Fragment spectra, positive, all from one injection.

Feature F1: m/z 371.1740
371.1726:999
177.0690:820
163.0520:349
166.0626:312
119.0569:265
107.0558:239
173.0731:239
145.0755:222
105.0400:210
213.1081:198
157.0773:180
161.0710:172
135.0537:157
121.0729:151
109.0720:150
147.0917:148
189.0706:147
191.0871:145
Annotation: Unknown. RT = 2.1 min

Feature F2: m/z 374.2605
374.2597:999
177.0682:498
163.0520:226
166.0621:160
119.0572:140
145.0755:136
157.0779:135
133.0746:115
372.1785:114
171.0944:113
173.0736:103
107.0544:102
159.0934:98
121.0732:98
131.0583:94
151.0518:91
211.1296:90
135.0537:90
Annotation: No annotation. RT = 2.1 min

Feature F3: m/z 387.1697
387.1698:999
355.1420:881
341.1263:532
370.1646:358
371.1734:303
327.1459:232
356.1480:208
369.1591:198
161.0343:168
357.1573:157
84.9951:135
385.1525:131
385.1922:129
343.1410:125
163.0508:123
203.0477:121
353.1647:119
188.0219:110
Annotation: Likely metal adduct ion. RT = 2.1 min

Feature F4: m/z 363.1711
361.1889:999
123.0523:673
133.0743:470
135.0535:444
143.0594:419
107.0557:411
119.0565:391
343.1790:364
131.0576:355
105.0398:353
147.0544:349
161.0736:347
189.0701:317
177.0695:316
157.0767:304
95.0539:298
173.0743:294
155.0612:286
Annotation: No confident match or formula. RT = 2.1 min

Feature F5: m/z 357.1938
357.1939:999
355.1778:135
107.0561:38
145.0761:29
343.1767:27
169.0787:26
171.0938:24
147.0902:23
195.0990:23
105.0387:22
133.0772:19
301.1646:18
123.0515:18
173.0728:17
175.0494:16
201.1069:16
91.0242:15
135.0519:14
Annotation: Candidate ion formulas, none certain: C17H30N2O4P+ (32% of fragment height). RT = 2.2 min

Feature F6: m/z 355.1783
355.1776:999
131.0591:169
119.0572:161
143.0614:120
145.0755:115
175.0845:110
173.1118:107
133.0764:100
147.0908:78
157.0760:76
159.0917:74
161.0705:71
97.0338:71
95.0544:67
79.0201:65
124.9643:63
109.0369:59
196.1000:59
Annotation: Unknown. RT = 2.3 min

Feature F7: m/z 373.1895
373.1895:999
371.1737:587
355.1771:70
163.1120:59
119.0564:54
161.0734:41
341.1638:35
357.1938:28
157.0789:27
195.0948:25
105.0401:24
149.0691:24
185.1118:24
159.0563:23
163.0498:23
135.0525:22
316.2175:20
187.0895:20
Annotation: Losses from the precursor: H2O to 355.1771. Fragments with one fitting formula: 163.1120 C11H15O+. RT = 2.3 min

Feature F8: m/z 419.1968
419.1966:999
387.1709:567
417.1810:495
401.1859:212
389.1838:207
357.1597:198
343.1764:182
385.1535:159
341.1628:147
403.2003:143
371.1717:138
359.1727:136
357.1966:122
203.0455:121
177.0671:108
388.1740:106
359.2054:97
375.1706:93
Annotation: Losses from the precursor: H2O to 401.1859, CH4O to 387.1709. Candidate ion formulas, none certain: C17H31N4O6S+ (83% of fragment height). RT = 2.4 min

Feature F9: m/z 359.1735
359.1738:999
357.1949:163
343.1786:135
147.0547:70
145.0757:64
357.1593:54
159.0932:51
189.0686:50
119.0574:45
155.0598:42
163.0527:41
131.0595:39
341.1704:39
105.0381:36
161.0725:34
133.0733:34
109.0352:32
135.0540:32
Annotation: Ion formula probably C21H24N2NaO2+. RT = 2.4 min

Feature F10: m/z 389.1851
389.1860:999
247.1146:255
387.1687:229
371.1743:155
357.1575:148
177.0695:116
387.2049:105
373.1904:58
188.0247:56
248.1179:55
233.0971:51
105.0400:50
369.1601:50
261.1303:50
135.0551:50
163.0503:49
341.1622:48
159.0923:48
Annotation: Losses from the precursor: H2O to 371.1743, CH4O to 357.1575. RT = 2.4 min

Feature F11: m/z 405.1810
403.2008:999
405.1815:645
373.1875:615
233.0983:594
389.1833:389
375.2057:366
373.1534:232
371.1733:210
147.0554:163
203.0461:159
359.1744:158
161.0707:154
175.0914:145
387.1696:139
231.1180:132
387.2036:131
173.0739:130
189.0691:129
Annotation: Losses from the precursor: H2O to 387.1696, CH4O to 373.1534, CH2O2 to 359.1744. RT = 2.5 min

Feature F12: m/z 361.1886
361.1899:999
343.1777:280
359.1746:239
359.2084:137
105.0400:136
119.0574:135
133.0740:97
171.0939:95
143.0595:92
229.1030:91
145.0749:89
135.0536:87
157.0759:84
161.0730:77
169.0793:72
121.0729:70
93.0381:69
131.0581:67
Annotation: Ion formula probably C21H26N2NaO2+. RT = 2.6 min

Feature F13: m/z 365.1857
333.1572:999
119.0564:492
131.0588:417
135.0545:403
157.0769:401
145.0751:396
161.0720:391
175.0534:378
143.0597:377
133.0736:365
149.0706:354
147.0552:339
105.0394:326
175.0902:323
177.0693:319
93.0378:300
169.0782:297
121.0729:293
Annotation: Ion formula probably C22H25N2O3+. This scan alone may not settle the call. RT = 2.6 min

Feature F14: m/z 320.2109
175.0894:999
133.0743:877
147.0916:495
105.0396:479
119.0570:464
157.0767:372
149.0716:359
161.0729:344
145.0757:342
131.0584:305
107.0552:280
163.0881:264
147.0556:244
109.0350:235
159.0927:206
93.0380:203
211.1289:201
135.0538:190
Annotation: No confident match or formula. RT = 2.6 min

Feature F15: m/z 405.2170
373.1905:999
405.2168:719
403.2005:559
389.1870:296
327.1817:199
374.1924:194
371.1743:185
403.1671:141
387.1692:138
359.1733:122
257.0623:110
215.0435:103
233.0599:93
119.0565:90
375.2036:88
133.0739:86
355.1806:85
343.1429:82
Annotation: Losses from the precursor: CH4O to 373.1905, C2H6O to 359.1733. Candidate ion formulas, none certain: C25H29N2O3+ (55% of fragment height). RT = 2.6 min

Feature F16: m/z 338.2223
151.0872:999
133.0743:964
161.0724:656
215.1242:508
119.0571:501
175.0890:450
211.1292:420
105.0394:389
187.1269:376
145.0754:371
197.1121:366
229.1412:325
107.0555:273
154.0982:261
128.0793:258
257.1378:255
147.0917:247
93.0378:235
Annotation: Fragments with one fitting formula: 151.0872 C8H11N2O+. RT = 2.7 min

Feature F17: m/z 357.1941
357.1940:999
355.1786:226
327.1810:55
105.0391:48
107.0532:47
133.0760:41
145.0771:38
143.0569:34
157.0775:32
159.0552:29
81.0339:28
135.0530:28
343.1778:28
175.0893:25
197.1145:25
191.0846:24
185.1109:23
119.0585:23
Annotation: Fragments with one fitting formula: 81.0339 C5H5O+. Candidate ion formulas, none certain: C17H30N2O4P+ (53% of fragment height). RT = 2.8 min

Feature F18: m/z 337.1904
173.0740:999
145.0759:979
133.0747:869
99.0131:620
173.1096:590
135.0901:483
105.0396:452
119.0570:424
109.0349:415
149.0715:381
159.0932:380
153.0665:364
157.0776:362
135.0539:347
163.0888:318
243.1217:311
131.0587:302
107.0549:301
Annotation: Unassigned. RT = 2.9 min

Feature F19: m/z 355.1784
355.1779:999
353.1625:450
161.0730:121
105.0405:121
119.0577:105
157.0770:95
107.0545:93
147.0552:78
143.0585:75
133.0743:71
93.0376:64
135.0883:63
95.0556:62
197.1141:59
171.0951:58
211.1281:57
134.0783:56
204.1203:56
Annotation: Candidate ion formulas, none certain: C17H28N2O4P+ (41% of fragment height). RT = 3.0 min

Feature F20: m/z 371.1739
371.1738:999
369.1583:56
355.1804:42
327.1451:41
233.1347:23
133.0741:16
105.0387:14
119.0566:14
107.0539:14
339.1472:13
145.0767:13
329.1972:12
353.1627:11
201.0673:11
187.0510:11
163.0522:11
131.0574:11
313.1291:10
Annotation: Losses from the precursor: H2O to 353.1627, CH4O to 339.1472. RT = 3.0 min

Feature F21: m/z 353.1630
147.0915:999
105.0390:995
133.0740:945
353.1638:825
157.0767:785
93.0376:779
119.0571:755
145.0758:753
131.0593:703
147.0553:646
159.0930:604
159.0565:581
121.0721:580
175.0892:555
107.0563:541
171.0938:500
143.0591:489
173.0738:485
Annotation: No confident match or formula. RT = 3.0 min

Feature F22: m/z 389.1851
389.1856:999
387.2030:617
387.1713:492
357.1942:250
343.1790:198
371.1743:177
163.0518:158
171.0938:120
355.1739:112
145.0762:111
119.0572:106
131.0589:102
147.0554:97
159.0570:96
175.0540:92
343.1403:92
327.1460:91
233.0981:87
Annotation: Losses from the precursor: H2O to 371.1743, CH2O2 to 343.1790. RT = 3.1 min

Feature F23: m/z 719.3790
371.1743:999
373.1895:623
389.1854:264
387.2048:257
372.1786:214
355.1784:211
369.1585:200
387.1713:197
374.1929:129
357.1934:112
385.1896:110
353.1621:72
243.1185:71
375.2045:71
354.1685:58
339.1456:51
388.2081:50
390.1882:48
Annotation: Candidate ion formulas, none certain: C34H59N2O12S+ (100% of fragment height). RT = 3.2 min

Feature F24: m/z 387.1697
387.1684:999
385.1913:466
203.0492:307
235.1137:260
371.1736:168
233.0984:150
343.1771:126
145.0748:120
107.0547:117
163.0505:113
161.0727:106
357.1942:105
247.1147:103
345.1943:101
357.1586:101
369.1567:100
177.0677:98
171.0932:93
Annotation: Losses from the precursor: CH2O to 357.1586. RT = 3.2 min

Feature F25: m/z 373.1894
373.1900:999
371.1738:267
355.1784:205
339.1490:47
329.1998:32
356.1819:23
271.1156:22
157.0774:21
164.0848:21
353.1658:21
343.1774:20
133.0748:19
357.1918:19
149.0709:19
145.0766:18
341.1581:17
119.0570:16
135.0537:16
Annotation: Losses from the precursor: H2O to 355.1784, CO2 to 329.1998. RT = 3.2 min

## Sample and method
Source: Sarcophyton glaucum
Acquired on: maXis
Method: C18 reverse phase, ESI positive, maXis
Genotype: clade D
Latitude and longitude as deposited: 7.54 N, 134.47 E
Extract: dichloromethane-methanol (1:1)
Material: soft coral tissue, dried
Study: Sarcophyton coral samples from Palau
Keywords: coral
